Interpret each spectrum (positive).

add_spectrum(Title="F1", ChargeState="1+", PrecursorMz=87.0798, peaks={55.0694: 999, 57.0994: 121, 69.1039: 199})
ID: Best ion formula, uncertain: C5H11O+. This scan alone may not settle the call. Some main peaks are unassigned, so the spectrum may be mixed. Retention time: 809 s.

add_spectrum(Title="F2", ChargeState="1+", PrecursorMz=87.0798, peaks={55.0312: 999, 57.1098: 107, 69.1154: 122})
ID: Composition C5H11O+; not identified further. This scan alone may not settle the call. Some main peaks are unassigned, so the spectrum may be mixed. Retention time: 792 s.

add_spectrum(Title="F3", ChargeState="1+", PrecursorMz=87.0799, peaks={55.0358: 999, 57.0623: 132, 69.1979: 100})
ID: Best ion formula, uncertain: C5H11O+. This scan alone may not settle the call. Some main peaks are unassigned, so the spectrum may be mixed. Retention time: 733 s.

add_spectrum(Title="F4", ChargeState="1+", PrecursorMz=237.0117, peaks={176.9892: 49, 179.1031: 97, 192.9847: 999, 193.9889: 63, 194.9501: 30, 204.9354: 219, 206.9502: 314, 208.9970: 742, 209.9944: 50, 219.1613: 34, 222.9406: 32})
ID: Likely inorganic or metal-containing ion. This scan alone may not settle the call. Retention time: 752 s.

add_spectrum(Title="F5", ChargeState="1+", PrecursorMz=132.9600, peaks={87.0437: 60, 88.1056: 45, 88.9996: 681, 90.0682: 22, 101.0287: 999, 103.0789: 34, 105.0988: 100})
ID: Likely inorganic or metal-containing ion. This scan alone may not settle the call. Retention time: 799 s.

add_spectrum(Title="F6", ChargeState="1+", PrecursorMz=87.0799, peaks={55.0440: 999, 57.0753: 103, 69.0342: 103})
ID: Best ion formula, uncertain: C5H11O+. This scan alone may not settle the call. Some main peaks are unassigned, so the spectrum may be mixed. Retention time: 739 s.

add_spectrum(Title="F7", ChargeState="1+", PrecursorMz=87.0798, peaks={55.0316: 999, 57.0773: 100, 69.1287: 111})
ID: Composition C5H11O+; not identified further. This scan alone may not settle the call. Some main peaks are unassigned, so the spectrum may be mixed. Retention time: 797 s.

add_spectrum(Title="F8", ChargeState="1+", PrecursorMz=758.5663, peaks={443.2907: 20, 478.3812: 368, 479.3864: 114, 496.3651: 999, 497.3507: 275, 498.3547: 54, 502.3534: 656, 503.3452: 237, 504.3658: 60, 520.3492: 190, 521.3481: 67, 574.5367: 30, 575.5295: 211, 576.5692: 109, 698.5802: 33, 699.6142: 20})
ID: Best ion formula, uncertain: C42H81NO8P+. This scan alone may not settle the call. Retention time: 790 s.

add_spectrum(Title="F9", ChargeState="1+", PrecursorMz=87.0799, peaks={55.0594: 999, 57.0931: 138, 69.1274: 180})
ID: Composition C5H11O+; not identified further. This scan alone may not settle the call. Some main peaks are unassigned, so the spectrum may be mixed. Retention time: 807 s.

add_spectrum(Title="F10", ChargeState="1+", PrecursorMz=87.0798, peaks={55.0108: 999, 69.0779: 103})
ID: Best ion formula, uncertain: C5H11O+. This scan alone may not settle the call. Some main peaks are unassigned, so the spectrum may be mixed. Retention time: 780 s.

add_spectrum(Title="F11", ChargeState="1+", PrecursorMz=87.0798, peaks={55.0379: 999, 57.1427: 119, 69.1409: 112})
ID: Composition C5H11O+; not identified further. This scan alone may not settle the call. Some main peaks are unassigned, so the spectrum may be mixed. Retention time: 731 s.

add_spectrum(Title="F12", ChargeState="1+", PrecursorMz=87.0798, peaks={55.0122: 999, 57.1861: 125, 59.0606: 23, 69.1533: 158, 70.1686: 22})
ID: Best ion formula, uncertain: C5H11O+. This scan alone may not settle the call. Some main peaks are unassigned, so the spectrum may be mixed. Retention time: 800 s.

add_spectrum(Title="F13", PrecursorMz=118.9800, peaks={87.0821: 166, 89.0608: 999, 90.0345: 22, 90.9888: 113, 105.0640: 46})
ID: Likely inorganic or metal-containing ion. This scan alone may not settle the call. Retention time: 753 s.

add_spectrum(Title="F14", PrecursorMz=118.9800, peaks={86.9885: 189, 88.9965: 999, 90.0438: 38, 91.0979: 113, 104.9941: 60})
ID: Likely inorganic or metal-containing ion. This scan alone may not settle the call. Retention time: 730 s.

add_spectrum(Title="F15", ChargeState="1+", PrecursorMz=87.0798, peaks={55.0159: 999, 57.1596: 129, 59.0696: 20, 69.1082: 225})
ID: Best ion formula, uncertain: C5H11O+. Some main peaks are unassigned, so the spectrum may be mixed. Retention time: 810 s.

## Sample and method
Organism or sample type: Homo sapiens
Mass spectrometer: LTQ Orbitrap Velos (Thermo Scientific)
Material: maternal plasma
Project: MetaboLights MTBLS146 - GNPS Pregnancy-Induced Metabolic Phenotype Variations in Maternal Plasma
